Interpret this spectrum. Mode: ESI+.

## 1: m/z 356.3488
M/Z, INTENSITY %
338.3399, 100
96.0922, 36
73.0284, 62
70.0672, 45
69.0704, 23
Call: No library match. No formula scored well. Neutral losses: H2O to 338.3399. Fragments with one fitting formula: 73.0284 C3H5O2+, 69.0704 C5H9+. RT = 38.8 min

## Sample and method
Source given for the study: vinegar
Acquired on: Agilent 5977B,  TripleTOF5600
Material: commercial vinegar
Project: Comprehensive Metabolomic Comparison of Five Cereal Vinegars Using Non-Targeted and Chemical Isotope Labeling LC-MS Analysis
